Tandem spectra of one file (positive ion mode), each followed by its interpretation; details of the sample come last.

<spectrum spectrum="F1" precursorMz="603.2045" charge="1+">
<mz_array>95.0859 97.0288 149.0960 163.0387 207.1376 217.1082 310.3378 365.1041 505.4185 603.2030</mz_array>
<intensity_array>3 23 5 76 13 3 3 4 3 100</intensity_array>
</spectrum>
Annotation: Ion formula probably C28H36NaO13+. Confidence 0.73. Observed at 5.3 min.
Fragment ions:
- 95.0859 C7H11+
- 97.0288 C5H5O2+
- 149.0960 C10H13O+
- 163.0387 C9H7O3+
- 207.1376 C13H19O2+
- 603.2030 C28H36NaO13+ (precursor)

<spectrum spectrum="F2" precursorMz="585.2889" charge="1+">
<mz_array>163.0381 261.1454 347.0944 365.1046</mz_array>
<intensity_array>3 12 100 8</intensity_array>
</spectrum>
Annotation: Ion C27H46NaO12+, likely [M+Na]+ of C27H46O12; structure open. This scan alone may not settle the call. Confidence 0.83. Observed at 5.4 min.
Fragment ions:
- 261.1454 C14H22NaO3+
- 347.0944 C12H20NaO10+
- 365.1046 C12H22NaO11+

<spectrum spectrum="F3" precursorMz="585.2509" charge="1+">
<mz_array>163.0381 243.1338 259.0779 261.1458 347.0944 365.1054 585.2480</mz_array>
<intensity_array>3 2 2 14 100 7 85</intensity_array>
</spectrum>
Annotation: Neutral losses: C12H20O10 to 261.1458. Observed at 5.4 min.

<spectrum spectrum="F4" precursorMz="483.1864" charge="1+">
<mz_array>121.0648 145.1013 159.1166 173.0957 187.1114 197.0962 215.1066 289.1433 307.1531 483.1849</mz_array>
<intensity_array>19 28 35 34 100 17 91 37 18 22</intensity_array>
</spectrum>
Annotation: Ion formula probably C23H31O11+. This scan alone may not settle the call. Confidence 0.80. Observed at 5.4 min.
Fragment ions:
- 121.0648 C8H9O+
- 145.1013 C11H13+
- 159.1166 C12H15+
- 173.0957 C12H13O+
- 187.1114 C13H15O+
- 197.0962 C14H13O+
- 215.1066 C14H15O2+
- 289.1433 C17H21O4+
- 307.1531 C17H23O5+
- 483.1849 C23H31O11+ (precursor)

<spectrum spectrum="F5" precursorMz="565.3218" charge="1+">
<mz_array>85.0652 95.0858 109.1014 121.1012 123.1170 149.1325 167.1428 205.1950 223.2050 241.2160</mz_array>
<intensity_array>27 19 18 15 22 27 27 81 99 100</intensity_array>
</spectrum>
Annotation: Ion C27H49O12+, likely [M+H]+ of C27H48O12; structure open. Confidence 0.84. Observed at 5.4 min.
Fragment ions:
- 85.0652 C5H9O+
- 95.0858 C7H11+
- 109.1014 C8H13+
- 121.1012 C9H13+
- 123.1170 C9H15+
- 149.1325 C11H17+
- 167.1428 C11H19O+
- 205.1950 C15H25+
- 223.2050 C15H27O+
- 241.2160 C15H29O2+
Candidates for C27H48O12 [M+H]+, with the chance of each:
- Dendronobiloside a, CC(C)C1CCC2(C)C(COC3OC(CO)C(O)C(O)C3O)CCC2C1COC1OC(CO)C(O)C(O)C1O 0.38
- none of these 0.62

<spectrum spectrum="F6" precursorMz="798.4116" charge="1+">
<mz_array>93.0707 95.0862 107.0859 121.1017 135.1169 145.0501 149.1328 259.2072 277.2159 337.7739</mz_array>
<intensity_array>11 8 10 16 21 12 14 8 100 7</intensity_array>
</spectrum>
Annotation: Fragments with one fitting formula: 149.1328 C11H17+, 135.1169 C10H15+, 121.1017 C9H13+, 107.0859 C8H11+. Observed at 5.5 min.

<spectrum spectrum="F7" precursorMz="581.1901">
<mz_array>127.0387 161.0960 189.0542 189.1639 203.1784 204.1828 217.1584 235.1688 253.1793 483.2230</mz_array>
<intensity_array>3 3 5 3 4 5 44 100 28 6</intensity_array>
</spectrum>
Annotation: Ion formula probably C24H37O14S+. Confidence 0.70. Observed at 5.5 min.
Fragment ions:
- 189.0542 C11H9O3+
- 217.1584 C15H21O+
- 235.1688 C15H23O2+
- 253.1793 C15H25O3+
- 483.2230 C24H35O10+ (H2O4S lost)

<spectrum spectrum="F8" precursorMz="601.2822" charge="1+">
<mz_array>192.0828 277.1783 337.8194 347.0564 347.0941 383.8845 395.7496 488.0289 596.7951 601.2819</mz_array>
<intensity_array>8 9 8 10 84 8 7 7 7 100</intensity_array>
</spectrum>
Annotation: Ion formula probably C27H46NaO13+. Confidence 0.52. Observed at 5.5 min.
Fragment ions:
- 277.1783 C15H26NaO3+
- 347.0941 C12H20NaO10+
- 601.2819 C27H46NaO13+ (precursor)
Candidates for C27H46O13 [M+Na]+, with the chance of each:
- CCC1CC1CC1CC1CC(O)C(CC)C(=O)OCC1OC(OC2OC(CO)C(O)C(O)C2O)C(O)C(O)C1O 0.14
- none of these 0.86

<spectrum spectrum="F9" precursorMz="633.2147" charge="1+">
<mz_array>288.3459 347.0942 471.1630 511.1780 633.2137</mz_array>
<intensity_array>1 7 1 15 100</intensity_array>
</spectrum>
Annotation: Ion C29H38NaO14+, likely [M+Na]+ of C29H38O14; structure open. Confidence 0.74. Observed at 5.5 min.
Fragment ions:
- 347.0942 C12H20NaO10+
- 471.1630 C23H28NaO9+
- 511.1780 C22H32NaO12+
- 633.2137 C29H38NaO14+ (precursor)

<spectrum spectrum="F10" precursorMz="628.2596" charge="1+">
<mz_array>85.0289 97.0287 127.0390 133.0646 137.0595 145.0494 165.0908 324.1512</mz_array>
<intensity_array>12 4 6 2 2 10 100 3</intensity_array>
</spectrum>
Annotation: Ion C29H42NO14+, likely [M+NH4]+ of C29H38O14; structure open. Confidence 0.88. Observed at 5.5 min.
Fragment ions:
- 85.0289 C4H5O2+
- 127.0390 C6H7O3+
- 145.0494 C6H9O4+
- 165.0908 C10H13O2+

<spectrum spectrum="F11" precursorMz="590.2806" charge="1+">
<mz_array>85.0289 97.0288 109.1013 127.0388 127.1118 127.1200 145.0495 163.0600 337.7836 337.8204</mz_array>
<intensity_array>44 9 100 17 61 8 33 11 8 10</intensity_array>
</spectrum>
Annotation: Ion C27H44NO13+, likely [M+NH4]+ of C27H40O13; structure open. Confidence 0.75. Observed at 5.6 min.
Fragment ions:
- 85.0289 C4H5O2+
- 97.0288 C5H5O2+
- 109.1013 C8H13+
- 127.0388 C6H7O3+
- 127.1118 C8H15O+
- 145.0495 C6H9O4+
- 163.0600 C6H11O5+

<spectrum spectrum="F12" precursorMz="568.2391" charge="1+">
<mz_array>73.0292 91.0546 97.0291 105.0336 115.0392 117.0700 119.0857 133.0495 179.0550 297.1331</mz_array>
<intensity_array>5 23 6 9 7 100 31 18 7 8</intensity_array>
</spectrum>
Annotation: Ion formula probably C27H38NO12+. Confidence 0.80. Observed at 5.6 min.
Fragment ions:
- 73.0292 C3H5O2+
- 91.0546 C7H7+
- 97.0291 C5H5O2+
- 105.0336 C7H5O+
- 115.0392 C5H7O3+
- 117.0700 C9H9+
- 119.0857 C9H11+
- 133.0495 C5H9O4+
- 179.0550 C6H11O6+
- 297.1331 C15H21O6+

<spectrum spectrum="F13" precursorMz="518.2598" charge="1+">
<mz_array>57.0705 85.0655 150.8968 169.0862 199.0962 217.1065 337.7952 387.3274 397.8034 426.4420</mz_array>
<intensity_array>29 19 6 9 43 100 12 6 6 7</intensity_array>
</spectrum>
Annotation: Ion formula probably C24H40NO11+. Confidence 0.73. Observed at 5.6 min.
Fragment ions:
- 57.0705 C4H9+
- 85.0655 C5H9O+
- 169.0862 C9H13O3+
- 199.0962 C10H15O4+
- 217.1065 C10H17O5+

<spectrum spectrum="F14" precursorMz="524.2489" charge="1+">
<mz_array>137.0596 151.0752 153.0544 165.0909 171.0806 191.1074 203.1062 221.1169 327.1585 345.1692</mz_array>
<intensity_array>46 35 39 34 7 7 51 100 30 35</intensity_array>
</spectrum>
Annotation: [M+NH4]+ of C26H34O10; a weak lead is COc1cc(C2OC(c3ccc(OC4OC(CO)C(O)C(O)C4O)c(OC)c3)C(C)C2C)ccc1O or something close to it. Confidence 0.51. Observed at 5.6 min.
Fragment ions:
- 137.0596 C8H9O2+
- 151.0752 C9H11O2+
- 153.0544 C8H9O3+
- 165.0909 C10H13O2+
- 171.0806 C12H11O+
- 191.1074 C12H15O2+
- 203.1062 C13H15O2+
- 221.1169 C13H17O3+
- 327.1585 C20H23O4+
- 345.1692 C20H25O5+
Candidates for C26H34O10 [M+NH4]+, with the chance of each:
- COc1cc(C2OC(c3ccc(OC4OC(CO)C(O)C(O)C4O)c(OC)c3)C(C)C2C)ccc1O 0.34
- none of these 0.66

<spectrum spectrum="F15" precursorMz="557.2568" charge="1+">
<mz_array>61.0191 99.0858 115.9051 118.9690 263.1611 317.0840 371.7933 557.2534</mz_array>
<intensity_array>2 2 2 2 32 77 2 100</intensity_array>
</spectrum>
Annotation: Ranked ion formulas (unconfirmed): C25H42NaO12+ 0.57. The first would be C25H42O12 as [M+Na]+. Assuming C25H42NaO12+: main product ions: 317.0840 C11H18NaO9+, 263.1611 C14H24NaO3+. Observed at 5.7 min.

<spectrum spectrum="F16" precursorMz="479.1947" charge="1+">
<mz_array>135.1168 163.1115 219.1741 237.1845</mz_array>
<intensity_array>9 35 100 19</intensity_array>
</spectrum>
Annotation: Ranked ion formulas (unconfirmed): C21H35O10S+ 0.82. Assuming C21H35O10S+: assigned ions: 237.1845 C15H25O2+, 219.1741 C15H23O+, 163.1115 C11H15O+, 135.1168 C10H15+. Observed at 5.7 min.

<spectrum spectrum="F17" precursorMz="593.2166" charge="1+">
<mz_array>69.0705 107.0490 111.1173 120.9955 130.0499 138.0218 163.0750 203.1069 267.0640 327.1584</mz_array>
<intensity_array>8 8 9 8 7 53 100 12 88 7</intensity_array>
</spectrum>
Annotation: Fragments with one fitting formula: 130.0499 C5H8NO3+, 111.1173 C8H15+, 107.0490 C7H7O+. Observed at 5.7 min.

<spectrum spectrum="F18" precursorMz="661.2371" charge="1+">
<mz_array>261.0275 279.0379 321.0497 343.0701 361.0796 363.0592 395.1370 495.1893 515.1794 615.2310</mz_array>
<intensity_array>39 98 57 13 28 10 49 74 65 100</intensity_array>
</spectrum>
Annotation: Neutral losses: CH2O2 to 615.2310, C6H10O4 to 515.1794. Ranked ion formulas (unconfirmed): C33H38N2NaO11+ 0.25. Observed at 5.7 min.

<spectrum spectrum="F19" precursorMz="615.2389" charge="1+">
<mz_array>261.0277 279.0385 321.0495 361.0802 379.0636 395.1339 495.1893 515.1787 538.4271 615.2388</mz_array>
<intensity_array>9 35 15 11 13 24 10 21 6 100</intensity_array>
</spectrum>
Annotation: Ion formula probably C30H40NaO12+. This scan alone may not settle the call. Observed at 5.7 min.

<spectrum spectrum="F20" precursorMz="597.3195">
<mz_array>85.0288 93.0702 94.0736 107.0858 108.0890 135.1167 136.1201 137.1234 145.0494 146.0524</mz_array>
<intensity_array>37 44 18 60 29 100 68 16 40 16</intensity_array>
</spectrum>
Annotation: Fragments with one fitting formula: 145.0494 C6H9O4+, 135.1167 C10H15+, 107.0858 C8H11+, 93.0702 C7H9+, 85.0288 C4H5O2+. Observed at 5.7 min.

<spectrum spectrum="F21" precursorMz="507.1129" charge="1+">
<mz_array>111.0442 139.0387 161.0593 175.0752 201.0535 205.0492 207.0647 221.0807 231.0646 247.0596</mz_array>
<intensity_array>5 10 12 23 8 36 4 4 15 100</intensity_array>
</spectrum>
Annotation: Ion formula probably C23H23O13+. Confidence 0.86. Observed at 5.7 min.
Fragment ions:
- 111.0442 C6H7O2+
- 139.0387 C7H7O3+
- 161.0593 C10H9O2+
- 175.0752 C11H11O2+
- 205.0492 C11H9O4+
- 207.0647 C11H11O4+
- 221.0807 C12H13O4+
- 231.0646 C13H11O4+
- 247.0596 C13H11O5+

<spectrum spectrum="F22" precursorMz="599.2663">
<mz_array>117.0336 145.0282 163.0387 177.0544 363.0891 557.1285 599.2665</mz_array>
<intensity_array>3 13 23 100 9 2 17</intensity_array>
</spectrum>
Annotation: Ion C27H44NaO13+, likely [M+Na]+ of C27H44O13; structure open. This scan alone may not settle the call. Confidence 0.92. Observed at 5.7 min.
Fragment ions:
- 145.0282 C9H5O2+
- 163.0387 C9H7O3+
- 177.0544 C10H9O3+
- 363.0891 C12H20NaO11+
- 599.2665 C27H44NaO13+ (precursor)

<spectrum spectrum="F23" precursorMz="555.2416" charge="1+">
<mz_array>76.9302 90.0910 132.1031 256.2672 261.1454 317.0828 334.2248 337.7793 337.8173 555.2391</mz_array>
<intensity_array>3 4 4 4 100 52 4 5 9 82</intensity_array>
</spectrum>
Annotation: Ion C25H40NaO12+, likely [M+Na]+ of C25H40O12; structure open. This scan alone may not settle the call. Confidence 0.85. Observed at 5.8 min.
Fragment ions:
- 261.1454 C14H22NaO3+
- 555.2391 C25H40NaO12+ (precursor)

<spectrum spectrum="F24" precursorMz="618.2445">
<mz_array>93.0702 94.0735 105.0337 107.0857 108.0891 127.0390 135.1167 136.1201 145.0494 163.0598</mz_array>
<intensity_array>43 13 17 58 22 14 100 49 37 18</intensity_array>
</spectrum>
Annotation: Fragments with one fitting formula: 145.0494 C6H9O4+, 135.1167 C10H15+, 127.0390 C6H7O3+, 107.0857 C8H11+, 93.0702 C7H9+. Observed at 5.9 min.

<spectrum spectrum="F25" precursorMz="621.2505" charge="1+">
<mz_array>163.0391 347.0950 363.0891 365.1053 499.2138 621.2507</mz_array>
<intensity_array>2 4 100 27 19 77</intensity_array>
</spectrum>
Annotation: Ion formula probably C29H42NaO13+. Confidence 0.69. Observed at 5.9 min.
Fragment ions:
- 363.0891 C12H20NaO11+
- 365.1053 C12H22NaO11+
- 499.2138 C22H36NaO11+
- 621.2507 C29H42NaO13+ (precursor)

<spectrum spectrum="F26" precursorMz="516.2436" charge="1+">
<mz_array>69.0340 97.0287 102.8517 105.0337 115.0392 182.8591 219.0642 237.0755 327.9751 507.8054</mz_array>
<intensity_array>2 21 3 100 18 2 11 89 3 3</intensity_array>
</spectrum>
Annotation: Ion formula probably C24H38NO11+. Confidence 0.81. Observed at 5.9 min.
Fragment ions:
- 97.0287 C5H5O2+
- 105.0337 C7H5O+
- 115.0392 C5H7O3+
- 237.0755 C12H13O5+

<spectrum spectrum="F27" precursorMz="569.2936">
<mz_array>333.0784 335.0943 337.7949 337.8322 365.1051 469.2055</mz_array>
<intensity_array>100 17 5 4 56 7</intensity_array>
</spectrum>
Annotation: Ion formula probably C27H46NaO11+. This scan alone may not settle the call. Confidence 0.69. Observed at 5.9 min.
Fragment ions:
- 333.0784 C11H18NaO10+
- 335.0943 C11H20NaO10+
- 365.1051 C12H22NaO11+
- 469.2055 C21H34NaO10+

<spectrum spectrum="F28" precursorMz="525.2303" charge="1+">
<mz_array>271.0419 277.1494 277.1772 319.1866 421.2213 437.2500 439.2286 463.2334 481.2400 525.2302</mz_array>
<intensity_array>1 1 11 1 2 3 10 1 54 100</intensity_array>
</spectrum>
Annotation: Ion C24H38NaO11+, likely [M+Na]+ of C24H38O11; structure open. Confidence 0.89. Observed at 5.9 min.
Fragment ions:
- 277.1772 C15H26NaO3+
- 421.2213 C23H33O7+
- 437.2500 C22H38NaO7+ (C2O4 lost)
- 481.2400 C23H38NaO9+ (CO2 lost)
- 525.2302 C24H38NaO11+ (precursor)

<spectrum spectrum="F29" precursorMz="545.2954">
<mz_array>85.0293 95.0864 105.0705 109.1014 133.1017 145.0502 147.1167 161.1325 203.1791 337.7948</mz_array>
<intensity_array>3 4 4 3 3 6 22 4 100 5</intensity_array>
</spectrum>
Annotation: Ion formula probably C27H45O11+. Confidence 0.88. Observed at 5.9 min.
Fragment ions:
- 145.0502 C6H9O4+
- 147.1167 C11H15+
- 161.1325 C12H17+
- 203.1791 C15H23+

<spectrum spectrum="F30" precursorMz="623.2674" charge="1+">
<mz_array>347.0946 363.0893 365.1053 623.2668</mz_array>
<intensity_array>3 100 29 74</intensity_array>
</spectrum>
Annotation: Ion formula probably C29H44NaO13+. Confidence 0.83. Observed at 6.0 min.
Fragment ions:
- 363.0893 C12H20NaO11+
- 365.1053 C12H22NaO11+
- 623.2668 C29H44NaO13+ (precursor)

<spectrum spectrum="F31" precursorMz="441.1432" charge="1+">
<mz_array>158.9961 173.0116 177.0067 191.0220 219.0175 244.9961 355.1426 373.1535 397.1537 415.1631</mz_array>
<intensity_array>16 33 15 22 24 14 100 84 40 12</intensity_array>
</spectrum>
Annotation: Neutral losses: CO2 to 397.1537, C3H2O3 to 355.1426. Observed at 6.0 min.

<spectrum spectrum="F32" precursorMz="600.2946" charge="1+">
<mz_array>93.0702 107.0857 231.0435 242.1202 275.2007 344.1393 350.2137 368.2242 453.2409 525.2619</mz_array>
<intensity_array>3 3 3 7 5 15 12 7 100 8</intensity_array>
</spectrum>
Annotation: Ion C28H46N3O9S+, likely [M+H]+ of C28H45N3O9S; structure open. Class: Carboxylic acids and derivatives. This ion alone may not settle the call. Confidence 0.75. Observed at 6.0 min.
Fragment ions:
- 242.1202 C12H20NO2S+
- 275.2007 C18H27O2+
- 344.1393 C15H24N2O5S+•
- 350.2137 C20H32NO2S+
- 368.2242 C20H34NO3S+
- 453.2409 C23H37N2O5S+
- 525.2619 C26H41N2O7S+ (C2H5NO2 lost)

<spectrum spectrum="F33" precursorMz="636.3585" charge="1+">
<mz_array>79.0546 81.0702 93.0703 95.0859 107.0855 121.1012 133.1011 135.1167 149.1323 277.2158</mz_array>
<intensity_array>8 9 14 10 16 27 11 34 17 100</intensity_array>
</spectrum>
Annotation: Ion formula probably C30H54NO13+. Confidence 0.51. Observed at 6.1 min.
Fragment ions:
- 79.0546 C6H7+
- 81.0702 C6H9+
- 93.0703 C7H9+
- 95.0859 C7H11+
- 107.0855 C8H11+
- 121.1012 C9H13+
- 133.1011 C10H13+
- 135.1167 C10H15+
- 149.1323 C11H17+
- 277.2158 C18H29O2+

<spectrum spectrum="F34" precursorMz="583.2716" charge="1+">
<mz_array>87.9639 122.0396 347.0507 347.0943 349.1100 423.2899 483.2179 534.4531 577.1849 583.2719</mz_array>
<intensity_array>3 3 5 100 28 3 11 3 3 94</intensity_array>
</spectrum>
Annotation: Ion formula probably C27H44NaO12+. Confidence 0.73. Observed at 6.1 min.
Fragment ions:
- 347.0943 C12H20NaO10+
- 349.1100 C12H22NaO10+
- 583.2719 C27H44NaO12+ (precursor)

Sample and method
Organism or sample type: Gardenia jasminoides
Instrument: Orbitrap Fusion
Run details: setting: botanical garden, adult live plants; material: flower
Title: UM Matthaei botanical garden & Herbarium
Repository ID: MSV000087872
